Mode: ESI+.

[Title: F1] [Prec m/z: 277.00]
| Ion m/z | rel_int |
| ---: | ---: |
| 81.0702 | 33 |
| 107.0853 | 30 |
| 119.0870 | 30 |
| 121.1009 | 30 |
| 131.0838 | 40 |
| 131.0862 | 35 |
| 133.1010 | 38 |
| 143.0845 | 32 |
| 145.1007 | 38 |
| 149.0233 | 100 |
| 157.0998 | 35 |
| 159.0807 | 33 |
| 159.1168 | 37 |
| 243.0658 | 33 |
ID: Unassigned. tR 808 s.

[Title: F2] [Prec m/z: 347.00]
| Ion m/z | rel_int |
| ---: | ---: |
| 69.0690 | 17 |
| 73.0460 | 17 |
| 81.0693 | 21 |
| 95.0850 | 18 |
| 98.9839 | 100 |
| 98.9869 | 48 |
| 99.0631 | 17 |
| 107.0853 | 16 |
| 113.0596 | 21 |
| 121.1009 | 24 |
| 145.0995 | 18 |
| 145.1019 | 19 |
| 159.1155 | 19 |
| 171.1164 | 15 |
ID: Low-mass fragments fit 121.1009 C9H13+, 113.0596 C6H9O2+, 107.0853 C8H11+. tR 808 s.

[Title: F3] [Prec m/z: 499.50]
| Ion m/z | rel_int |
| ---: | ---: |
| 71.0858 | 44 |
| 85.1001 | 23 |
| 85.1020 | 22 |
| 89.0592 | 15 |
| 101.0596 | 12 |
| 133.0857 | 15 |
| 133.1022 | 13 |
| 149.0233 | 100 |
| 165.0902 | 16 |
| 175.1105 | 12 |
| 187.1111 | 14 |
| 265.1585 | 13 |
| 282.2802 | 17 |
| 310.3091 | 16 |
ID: Low-mass fragments fit 101.0596 C5H9O2+, 71.0858 C5H11+. tR 808 s.

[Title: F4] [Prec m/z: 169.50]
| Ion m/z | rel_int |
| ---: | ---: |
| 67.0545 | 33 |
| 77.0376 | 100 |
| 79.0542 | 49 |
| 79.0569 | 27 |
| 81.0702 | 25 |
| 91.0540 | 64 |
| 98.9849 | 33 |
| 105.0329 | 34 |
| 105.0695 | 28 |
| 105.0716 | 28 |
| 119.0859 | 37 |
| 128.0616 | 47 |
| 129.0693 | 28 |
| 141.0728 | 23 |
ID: Unknown. tR 808 s.

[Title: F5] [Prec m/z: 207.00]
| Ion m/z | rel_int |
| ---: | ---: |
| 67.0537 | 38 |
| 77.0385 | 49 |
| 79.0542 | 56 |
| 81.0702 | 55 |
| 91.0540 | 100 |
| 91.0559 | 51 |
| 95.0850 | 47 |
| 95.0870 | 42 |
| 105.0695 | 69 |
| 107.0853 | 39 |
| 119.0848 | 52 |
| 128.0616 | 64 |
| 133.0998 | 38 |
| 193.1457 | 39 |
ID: Unknown. tR 808 s.

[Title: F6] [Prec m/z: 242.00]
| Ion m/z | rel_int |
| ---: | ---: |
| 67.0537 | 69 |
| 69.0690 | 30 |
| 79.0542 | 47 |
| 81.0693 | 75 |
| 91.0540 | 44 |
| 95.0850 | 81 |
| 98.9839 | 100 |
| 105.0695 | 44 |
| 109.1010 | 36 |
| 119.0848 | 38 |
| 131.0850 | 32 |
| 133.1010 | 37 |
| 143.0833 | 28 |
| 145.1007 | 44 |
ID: Unassigned. tR 808 s.

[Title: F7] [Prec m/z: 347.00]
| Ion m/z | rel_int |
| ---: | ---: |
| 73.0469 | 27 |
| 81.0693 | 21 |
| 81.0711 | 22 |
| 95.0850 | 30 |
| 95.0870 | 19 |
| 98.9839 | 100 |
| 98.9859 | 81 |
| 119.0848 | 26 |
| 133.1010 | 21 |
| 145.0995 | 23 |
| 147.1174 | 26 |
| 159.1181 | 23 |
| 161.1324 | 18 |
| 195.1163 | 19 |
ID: Unassigned. tR 808 s.

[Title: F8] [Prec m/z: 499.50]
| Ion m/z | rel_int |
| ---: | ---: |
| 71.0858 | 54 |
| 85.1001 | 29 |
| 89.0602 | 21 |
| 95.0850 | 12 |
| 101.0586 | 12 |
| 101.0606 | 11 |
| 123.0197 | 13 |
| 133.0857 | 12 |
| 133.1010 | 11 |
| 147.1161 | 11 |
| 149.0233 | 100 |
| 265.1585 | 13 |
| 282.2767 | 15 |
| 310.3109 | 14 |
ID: Low-mass fragments fit 89.0602 C4H9O2+, 71.0858 C5H11+. tR 808 s.

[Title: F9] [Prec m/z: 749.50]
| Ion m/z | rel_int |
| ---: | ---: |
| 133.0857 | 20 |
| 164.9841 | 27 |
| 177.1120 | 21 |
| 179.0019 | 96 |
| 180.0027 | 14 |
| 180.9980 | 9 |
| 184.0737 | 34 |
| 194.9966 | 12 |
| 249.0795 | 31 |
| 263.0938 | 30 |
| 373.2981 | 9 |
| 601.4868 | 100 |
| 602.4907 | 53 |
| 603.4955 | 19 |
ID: Unassigned. tR 808 s.

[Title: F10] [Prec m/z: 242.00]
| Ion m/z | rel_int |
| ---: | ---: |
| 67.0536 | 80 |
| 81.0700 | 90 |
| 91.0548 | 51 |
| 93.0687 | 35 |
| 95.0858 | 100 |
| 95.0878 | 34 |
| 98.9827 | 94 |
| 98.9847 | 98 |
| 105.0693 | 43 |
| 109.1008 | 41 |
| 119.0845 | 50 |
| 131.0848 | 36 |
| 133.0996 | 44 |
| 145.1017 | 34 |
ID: No annotation. tR 808 s.

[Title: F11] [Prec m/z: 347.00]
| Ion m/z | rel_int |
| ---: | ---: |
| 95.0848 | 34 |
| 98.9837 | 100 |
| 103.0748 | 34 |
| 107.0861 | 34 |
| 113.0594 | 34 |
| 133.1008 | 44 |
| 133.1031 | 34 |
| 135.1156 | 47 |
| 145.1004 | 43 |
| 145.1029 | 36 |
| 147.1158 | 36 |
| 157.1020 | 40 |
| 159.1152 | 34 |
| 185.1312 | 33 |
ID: Low-mass fragments fit 113.0594 C6H9O2+. tR 809 s.

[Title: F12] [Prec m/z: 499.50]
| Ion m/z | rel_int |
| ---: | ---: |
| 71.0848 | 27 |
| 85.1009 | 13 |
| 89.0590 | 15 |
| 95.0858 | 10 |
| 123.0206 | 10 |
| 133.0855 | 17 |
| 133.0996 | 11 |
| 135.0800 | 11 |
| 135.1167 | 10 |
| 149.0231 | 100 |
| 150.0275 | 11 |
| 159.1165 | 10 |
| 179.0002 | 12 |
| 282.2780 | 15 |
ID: Low-mass fragments fit 149.0231 C8H5O3+, 135.1167 C10H15+, 95.0858 C7H11+, 85.1009 C6H13+. tR 809 s.

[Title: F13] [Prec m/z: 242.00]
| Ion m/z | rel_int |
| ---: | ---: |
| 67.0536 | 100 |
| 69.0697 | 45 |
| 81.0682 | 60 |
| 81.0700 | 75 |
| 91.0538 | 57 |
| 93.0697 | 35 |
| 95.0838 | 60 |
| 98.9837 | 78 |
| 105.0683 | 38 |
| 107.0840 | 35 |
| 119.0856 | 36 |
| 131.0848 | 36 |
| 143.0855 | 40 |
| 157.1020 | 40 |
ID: No annotation. tR 809 s.

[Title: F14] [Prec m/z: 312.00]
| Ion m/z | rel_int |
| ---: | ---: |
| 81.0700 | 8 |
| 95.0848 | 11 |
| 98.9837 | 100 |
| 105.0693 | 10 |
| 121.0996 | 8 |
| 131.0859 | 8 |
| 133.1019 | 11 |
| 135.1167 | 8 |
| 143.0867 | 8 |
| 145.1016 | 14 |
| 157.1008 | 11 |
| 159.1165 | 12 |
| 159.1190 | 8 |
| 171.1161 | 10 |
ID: Low-mass fragments fit 81.0700 C6H9+. tR 809 s.

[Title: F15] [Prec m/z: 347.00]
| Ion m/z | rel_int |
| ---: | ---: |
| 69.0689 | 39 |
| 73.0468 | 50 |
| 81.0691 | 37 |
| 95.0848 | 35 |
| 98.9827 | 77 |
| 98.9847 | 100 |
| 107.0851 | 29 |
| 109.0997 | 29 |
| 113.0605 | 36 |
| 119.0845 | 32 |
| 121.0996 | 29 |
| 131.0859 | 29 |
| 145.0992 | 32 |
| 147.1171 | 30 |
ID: Low-mass fragments fit 131.0859 C10H11+. tR 809 s.

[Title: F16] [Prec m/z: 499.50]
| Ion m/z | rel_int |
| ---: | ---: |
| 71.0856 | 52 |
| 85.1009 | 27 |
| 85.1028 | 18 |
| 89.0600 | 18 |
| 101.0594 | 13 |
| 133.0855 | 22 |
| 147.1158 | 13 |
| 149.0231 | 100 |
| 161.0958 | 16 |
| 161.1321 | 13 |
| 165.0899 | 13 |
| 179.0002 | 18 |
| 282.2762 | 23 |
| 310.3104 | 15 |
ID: Low-mass fragments fit 161.0958 C11H13O+, 149.0231 C8H5O3+, 101.0594 C5H9O2+, 89.0600 C4H9O2+, 85.1009 C6H13+, 71.0856 C5H11+. tR 809 s.

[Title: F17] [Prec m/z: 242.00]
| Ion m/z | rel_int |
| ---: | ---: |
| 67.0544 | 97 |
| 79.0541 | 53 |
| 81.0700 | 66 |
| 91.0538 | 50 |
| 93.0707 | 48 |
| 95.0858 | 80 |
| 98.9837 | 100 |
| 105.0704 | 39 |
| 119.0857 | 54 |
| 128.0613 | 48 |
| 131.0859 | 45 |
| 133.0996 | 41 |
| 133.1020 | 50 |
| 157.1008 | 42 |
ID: Unknown. tR 809 s.

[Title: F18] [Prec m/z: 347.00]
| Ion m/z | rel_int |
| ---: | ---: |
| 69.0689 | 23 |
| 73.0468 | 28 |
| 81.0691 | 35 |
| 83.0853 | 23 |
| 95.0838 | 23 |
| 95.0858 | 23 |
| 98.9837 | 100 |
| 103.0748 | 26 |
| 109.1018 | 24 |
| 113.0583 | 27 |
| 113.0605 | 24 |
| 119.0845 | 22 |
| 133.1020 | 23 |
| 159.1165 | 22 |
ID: Low-mass fragments fit 95.0858 C7H11+, 83.0853 C6H11+. tR 809 s.

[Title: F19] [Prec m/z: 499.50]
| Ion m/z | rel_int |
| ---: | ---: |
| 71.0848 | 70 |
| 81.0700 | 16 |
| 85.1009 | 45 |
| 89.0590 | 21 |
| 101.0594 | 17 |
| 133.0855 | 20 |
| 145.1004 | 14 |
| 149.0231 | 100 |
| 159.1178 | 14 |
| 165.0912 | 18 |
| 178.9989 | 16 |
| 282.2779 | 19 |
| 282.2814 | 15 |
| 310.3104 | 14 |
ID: Low-mass fragments fit 165.0912 C10H13O2+, 149.0231 C8H5O3+, 101.0594 C5H9O2+, 85.1009 C6H13+, 81.0700 C6H9+. tR 809 s.

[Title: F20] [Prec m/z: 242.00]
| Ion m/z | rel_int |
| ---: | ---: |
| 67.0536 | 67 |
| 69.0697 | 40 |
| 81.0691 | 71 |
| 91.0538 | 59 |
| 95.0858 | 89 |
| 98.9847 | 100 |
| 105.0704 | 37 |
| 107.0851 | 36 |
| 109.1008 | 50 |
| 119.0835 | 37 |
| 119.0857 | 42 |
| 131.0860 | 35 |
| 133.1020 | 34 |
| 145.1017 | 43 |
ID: Unknown. tR 810 s.

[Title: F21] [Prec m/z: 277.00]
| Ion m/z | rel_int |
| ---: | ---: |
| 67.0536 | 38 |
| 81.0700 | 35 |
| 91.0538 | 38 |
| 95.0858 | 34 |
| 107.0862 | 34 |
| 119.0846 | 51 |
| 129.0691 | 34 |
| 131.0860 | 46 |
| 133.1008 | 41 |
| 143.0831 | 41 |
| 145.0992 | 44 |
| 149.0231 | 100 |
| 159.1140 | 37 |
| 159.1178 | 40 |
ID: Low-mass fragments fit 149.0231 C8H5O3+, 91.0538 C7H7+. tR 810 s.

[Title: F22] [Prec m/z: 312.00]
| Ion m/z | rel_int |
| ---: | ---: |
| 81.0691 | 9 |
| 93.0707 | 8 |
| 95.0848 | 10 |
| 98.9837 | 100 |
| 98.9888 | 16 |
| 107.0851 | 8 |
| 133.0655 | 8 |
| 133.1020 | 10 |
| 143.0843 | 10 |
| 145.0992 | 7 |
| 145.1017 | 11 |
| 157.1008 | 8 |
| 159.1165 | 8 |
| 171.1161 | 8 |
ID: No confident match or formula. tR 810 s.

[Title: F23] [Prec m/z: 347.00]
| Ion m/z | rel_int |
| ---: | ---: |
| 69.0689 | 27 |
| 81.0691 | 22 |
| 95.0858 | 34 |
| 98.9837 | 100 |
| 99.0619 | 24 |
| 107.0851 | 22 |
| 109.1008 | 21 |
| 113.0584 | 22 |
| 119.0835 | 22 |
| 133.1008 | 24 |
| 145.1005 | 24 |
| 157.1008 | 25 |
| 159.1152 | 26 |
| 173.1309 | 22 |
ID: Low-mass fragments fit 109.1008 C8H13+, 95.0858 C7H11+. tR 810 s.

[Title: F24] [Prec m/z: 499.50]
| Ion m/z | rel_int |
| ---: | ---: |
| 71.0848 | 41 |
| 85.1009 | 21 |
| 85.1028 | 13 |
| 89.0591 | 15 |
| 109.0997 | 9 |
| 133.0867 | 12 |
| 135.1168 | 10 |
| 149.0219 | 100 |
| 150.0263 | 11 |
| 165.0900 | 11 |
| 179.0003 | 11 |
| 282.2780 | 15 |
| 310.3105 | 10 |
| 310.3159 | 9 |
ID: Low-mass fragments fit 135.1168 C10H15+, 85.1009 C6H13+. tR 810 s.

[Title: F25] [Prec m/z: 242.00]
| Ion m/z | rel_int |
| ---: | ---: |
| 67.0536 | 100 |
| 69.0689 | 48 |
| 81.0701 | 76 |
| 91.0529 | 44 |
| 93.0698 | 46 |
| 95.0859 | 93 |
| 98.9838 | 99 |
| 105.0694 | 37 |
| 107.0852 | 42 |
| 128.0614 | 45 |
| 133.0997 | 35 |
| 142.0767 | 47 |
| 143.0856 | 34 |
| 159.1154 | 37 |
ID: Not annotated. tR 810 s.

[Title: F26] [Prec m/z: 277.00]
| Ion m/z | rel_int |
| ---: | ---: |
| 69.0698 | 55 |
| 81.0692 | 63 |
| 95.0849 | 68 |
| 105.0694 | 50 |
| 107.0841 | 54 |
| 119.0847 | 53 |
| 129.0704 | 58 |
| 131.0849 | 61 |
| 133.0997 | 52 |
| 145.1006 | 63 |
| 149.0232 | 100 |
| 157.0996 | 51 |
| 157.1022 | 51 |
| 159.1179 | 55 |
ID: Low-mass fragments fit 69.0698 C5H9+. tR 810 s.

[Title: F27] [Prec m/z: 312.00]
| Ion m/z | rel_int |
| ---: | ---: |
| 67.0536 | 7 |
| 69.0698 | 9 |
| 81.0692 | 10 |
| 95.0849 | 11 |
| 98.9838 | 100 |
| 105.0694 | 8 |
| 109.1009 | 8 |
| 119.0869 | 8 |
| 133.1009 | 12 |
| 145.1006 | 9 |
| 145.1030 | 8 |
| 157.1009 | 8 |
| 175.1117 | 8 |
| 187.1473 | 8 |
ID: Low-mass fragments fit 109.1009 C8H13+, 69.0698 C5H9+. tR 810 s.

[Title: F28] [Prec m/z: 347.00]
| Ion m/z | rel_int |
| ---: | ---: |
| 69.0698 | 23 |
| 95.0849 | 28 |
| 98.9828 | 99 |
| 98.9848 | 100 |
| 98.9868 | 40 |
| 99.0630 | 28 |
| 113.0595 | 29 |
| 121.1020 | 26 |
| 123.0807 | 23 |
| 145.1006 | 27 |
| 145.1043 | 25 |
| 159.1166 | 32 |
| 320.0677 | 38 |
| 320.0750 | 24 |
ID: Low-mass fragments fit 123.0807 C8H11O+, 113.0595 C6H9O2+, 69.0698 C5H9+. tR 810 s.

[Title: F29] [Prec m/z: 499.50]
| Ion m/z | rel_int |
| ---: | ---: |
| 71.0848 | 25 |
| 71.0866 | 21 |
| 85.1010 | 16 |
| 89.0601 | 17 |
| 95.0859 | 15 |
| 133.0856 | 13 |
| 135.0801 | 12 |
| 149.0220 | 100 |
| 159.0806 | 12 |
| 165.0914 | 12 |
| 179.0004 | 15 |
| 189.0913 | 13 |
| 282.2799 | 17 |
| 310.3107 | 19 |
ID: Low-mass fragments fit 165.0914 C10H13O2+, 95.0859 C7H11+, 89.0601 C4H9O2+, 85.1010 C6H13+. tR 810 s.

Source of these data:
Source given for the study: Water
Preparation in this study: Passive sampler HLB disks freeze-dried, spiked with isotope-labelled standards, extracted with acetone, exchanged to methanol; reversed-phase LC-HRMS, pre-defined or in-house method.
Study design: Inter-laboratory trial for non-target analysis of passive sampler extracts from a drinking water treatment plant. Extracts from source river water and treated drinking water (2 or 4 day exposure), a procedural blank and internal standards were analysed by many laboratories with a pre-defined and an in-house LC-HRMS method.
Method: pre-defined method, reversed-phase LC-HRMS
Material: drinking water passive sampler extract
